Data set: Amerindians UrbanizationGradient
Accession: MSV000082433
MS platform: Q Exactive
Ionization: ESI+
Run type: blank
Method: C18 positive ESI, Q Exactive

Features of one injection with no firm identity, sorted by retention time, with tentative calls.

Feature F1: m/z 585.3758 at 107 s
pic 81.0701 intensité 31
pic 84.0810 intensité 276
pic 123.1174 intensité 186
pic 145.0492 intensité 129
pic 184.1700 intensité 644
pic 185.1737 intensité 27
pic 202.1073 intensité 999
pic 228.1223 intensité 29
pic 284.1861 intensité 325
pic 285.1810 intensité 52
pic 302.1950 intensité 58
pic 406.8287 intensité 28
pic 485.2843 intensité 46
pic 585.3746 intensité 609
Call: Fragments with one fitting formula: 123.1174 C9H15+, 84.0810 C5H10N+. Possible markers: 84.0810 (lysine or pipecolate immonium). Formula candidates: C30H53N2O9+ (score 0.11, explains 84%). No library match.

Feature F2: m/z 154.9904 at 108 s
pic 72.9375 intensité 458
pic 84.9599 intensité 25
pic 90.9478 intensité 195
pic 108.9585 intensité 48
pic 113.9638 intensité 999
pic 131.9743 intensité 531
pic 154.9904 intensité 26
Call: Likely inorganic or metal-containing ion. (p = 0.80)

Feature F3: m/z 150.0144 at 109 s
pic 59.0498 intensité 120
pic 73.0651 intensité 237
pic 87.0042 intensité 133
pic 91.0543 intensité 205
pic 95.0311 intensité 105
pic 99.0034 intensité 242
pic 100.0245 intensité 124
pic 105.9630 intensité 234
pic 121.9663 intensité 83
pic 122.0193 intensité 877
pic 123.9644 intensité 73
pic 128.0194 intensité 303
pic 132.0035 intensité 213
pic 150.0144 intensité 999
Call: Precursor loses H2O to 132.0035, CO to 122.0193. Formula: undetermined. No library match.

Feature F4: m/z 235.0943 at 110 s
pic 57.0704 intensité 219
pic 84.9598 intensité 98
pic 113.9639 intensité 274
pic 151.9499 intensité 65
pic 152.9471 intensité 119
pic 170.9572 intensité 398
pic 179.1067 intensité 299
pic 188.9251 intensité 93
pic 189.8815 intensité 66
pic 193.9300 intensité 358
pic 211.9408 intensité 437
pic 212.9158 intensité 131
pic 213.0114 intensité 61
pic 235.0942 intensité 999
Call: Tentative composition C11H16NaO4+. This spectrum alone may not be enough to confirm it.

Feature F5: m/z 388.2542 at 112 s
pic 87.0442 intensité 33
pic 89.0599 intensité 999 C4H9O2+ from *CCOCCO
pic 133.0860 intensité 598 C6H13O3+ from *CCOCCOCCO
pic 177.1124 intensité 184 C8H17O4+ from *CCOCCOCCOCCO
pic 327.2025 intensité 24
pic 371.2283 intensité 202 C16H35O9+ (loss of NH3)
Call: [M+NH4]+ of C16H34O9, probably Octaethylene glycol, OCCOCCOCCOCCOCCOCCOCCOCCO. Likely class: Organooxygen compounds. (p = 0.75).
Possible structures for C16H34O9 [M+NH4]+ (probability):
  0.75 Octaethylene glycol, OCCOCCOCCOCCOCCOCCOCCOCCO
  0.25 not listed

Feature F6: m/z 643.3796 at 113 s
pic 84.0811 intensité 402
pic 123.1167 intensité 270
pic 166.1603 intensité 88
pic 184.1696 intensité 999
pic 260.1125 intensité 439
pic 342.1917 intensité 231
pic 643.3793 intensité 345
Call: Fragments with one fitting formula: 166.1603 C11H20N+, 123.1167 C9H15+, 84.0811 C5H10N+. Possible markers: 84.0811 (lysine or pipecolate immonium). Formula: undetermined. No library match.

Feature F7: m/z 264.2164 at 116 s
pic 84.9597 intensité 37
pic 88.0758 intensité 45 C4H10NO+
pic 154.0290 intensité 28
pic 155.9971 intensité 30
pic 172.9524 intensité 30
pic 177.1287 intensité 27
pic 195.9675 intensité 37
pic 198.0189 intensité 317
pic 206.9688 intensité 26
pic 228.1969 intensité 208 C13H26NO2+ (loss of 2 H2O)
pic 240.9094 intensité 28
pic 246.2065 intensité 999 C13H28NO3+ (loss of H2O)
pic 247.2086 intensité 48
pic 264.2175 intensité 360 C13H30NO4+ (precursor)
Call: Tentative composition C13H30NO4+. This ion alone may not settle the call. (p = 0.55)

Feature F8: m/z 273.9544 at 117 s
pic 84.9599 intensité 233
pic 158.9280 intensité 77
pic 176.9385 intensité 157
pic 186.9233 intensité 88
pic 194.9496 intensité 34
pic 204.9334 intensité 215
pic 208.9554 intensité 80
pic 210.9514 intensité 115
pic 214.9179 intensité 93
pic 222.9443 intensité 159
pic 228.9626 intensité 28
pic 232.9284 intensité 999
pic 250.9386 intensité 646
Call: Likely inorganic or metal-containing ion. (p = 0.80)
